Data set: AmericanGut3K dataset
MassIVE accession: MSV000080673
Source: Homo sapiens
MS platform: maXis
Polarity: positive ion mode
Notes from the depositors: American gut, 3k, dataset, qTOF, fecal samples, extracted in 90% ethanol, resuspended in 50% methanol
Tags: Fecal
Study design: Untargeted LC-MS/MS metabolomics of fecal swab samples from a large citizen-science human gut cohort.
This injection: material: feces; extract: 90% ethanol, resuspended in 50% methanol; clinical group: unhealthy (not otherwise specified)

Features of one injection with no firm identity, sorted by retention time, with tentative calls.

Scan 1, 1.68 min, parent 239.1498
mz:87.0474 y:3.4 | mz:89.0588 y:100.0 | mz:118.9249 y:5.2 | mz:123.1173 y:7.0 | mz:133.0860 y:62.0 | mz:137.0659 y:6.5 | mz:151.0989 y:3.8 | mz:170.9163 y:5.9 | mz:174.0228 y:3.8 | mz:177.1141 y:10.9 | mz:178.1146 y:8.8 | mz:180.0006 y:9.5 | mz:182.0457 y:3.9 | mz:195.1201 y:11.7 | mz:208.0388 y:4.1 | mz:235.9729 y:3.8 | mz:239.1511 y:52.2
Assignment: Candidate ion formulas, none certain: C10H23O6+ (score 0.28, explains 39%). Fragments with one fitting formula: 89.0588 C4H9O2+. Commonly read as 89.0588 (polyethylene glycol unit), though other structures fit.

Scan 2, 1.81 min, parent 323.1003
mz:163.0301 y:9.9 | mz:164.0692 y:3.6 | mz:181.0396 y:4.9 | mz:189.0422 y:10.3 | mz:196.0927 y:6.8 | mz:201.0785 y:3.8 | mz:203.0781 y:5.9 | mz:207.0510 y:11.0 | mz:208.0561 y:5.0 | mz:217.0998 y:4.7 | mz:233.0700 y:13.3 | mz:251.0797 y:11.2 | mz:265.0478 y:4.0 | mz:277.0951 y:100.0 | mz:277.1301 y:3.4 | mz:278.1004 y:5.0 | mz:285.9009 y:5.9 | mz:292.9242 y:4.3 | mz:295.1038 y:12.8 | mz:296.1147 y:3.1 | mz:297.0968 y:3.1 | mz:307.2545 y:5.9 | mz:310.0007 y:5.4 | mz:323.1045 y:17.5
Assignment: Tentative composition C18H15N2O4+. A better scan would help confirm this. (p = 0.73)

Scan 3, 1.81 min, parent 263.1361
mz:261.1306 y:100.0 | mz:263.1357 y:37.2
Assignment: Tentative composition C12H20N2NaO3+. This ion alone may not settle the call.

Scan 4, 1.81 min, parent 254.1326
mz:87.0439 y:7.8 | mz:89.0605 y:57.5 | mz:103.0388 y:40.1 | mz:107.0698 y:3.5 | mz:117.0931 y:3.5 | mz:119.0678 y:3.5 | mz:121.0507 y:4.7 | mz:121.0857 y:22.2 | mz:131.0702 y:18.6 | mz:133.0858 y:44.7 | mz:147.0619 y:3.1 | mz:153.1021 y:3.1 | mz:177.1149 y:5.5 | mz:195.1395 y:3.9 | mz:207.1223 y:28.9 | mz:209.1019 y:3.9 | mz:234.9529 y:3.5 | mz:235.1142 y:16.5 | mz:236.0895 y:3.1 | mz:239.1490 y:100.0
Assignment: Fragments with one fitting formula: 121.0857 C5H13O3+, 103.0388 C4H7O3+, 87.0439 C4H7O2+.

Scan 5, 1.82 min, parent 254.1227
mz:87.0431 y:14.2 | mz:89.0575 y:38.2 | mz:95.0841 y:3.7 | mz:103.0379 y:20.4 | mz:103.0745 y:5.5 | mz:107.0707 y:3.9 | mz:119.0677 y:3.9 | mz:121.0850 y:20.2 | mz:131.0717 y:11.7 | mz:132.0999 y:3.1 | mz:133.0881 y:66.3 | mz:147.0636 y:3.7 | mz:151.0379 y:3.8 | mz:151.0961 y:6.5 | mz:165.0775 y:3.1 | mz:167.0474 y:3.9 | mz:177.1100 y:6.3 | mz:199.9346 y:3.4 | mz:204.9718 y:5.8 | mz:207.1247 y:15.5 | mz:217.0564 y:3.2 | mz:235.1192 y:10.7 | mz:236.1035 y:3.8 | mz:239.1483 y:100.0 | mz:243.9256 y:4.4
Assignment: Fragments with one fitting formula: 121.0850 C5H13O3+, 103.0379 C4H7O3+, 87.0431 C4H7O2+.

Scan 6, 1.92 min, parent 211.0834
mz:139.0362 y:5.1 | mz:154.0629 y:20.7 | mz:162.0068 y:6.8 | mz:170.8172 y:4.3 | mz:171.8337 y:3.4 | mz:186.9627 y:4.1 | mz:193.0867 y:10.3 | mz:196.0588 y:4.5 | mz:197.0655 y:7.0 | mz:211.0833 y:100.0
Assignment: Tentative composition C8H11N4O3+.

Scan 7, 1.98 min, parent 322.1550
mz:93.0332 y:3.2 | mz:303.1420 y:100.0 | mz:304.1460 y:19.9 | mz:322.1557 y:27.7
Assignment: Tentative composition C19H20N3O2+.

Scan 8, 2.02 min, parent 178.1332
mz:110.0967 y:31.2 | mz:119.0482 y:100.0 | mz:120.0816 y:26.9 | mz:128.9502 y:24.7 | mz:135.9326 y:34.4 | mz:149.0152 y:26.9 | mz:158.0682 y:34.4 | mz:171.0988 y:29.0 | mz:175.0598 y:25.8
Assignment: Fragments with one fitting formula: 120.0816 C8H10N+, 110.0967 C7H12N+. Commonly read as 120.0816 (phenylalanine immonium), though other structures fit.

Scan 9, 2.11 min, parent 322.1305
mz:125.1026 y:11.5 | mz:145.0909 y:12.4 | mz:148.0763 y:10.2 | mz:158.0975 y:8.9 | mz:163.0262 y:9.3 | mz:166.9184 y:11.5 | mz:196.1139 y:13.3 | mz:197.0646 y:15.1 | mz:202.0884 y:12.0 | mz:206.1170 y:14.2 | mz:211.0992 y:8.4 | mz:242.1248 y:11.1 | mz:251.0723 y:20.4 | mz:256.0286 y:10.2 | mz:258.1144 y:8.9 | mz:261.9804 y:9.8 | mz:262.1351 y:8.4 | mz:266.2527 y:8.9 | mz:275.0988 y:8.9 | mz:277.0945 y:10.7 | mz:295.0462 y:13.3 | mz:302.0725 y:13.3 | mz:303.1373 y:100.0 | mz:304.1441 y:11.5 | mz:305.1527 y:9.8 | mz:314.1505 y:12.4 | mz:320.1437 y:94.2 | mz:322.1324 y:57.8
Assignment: Tentative composition C17H16N5O2+. A better scan would help confirm this.

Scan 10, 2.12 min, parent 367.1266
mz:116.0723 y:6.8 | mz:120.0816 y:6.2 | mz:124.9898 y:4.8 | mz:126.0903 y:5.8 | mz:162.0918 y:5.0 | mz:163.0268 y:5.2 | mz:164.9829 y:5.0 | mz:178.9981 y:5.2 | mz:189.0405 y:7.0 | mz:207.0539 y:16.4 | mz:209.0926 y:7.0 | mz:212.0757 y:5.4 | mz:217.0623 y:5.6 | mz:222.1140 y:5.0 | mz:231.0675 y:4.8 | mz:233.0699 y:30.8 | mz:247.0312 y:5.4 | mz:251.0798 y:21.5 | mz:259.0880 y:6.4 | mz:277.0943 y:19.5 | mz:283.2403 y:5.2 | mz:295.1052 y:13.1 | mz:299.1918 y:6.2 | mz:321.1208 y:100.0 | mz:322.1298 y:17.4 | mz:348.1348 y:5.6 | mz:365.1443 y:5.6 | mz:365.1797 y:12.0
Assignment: Tentative composition C20H19N2O5+. A better scan would help confirm this. (p = 0.80)

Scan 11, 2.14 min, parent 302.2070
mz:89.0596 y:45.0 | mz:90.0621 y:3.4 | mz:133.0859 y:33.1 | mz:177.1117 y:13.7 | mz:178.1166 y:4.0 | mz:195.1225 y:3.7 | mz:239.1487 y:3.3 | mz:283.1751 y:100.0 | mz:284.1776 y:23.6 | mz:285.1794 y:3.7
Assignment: Probably not a sample metabolite as such: magnesium adduct ion, MgC16H31O2Na+. (p = 0.53)

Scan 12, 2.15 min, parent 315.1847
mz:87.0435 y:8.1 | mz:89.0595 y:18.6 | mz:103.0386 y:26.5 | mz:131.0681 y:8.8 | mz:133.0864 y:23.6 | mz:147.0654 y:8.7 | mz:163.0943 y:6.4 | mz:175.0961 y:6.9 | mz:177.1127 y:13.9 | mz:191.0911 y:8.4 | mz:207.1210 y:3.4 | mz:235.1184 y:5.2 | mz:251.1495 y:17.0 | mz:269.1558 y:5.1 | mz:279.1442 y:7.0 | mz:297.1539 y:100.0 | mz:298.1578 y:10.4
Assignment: Probably not a sample metabolite as such: magnesium adduct ion, MgC15H31O3S+. (p = 0.50)

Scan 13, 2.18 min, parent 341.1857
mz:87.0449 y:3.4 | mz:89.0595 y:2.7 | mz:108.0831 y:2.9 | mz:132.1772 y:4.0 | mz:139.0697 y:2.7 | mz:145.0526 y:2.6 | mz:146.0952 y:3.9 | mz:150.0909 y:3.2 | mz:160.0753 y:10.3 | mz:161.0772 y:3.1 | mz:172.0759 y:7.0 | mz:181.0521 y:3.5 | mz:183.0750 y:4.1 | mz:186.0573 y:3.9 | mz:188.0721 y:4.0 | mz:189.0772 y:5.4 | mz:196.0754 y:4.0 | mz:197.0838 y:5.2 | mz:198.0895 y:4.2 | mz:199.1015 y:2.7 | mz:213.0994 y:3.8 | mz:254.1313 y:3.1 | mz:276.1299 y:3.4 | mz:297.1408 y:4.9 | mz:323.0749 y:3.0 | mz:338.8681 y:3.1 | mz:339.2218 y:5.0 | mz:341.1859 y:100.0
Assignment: Main product ions: 183.0750 C8H11N2O3+, 172.0759 C11H10NO+, 160.0753 C10H10NO+. C20H25N2O3+; most likely C20H24N2O3 as [M+H]+. No structure assigned.

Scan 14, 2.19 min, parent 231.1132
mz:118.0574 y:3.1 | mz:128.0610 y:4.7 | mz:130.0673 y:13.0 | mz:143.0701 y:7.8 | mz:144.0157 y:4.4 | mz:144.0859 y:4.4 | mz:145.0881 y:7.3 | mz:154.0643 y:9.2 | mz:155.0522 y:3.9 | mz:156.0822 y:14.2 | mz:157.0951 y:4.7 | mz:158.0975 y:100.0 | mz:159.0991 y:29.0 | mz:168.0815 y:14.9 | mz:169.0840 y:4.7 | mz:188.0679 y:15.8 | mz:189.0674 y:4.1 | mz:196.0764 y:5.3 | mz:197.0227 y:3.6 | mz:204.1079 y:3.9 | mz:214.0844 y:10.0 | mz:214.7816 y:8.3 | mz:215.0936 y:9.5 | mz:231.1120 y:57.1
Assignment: Ion formula C13H15N2O2+; adduct and structure open. A better scan would help confirm this.

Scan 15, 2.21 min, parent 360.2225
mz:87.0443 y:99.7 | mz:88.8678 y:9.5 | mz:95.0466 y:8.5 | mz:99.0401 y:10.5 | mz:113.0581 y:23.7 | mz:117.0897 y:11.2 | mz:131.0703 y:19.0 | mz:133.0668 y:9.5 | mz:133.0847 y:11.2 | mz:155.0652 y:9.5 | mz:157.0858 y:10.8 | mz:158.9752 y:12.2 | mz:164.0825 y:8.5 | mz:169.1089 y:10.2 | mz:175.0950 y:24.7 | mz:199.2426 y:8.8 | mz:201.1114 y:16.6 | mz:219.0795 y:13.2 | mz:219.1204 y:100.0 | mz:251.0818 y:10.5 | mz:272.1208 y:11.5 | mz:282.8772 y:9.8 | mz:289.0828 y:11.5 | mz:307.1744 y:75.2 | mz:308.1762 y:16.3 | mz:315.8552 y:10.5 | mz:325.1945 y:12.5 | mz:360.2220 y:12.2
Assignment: Fragments with one fitting formula: 131.0703 C6H11O3+, 87.0443 C4H7O2+.
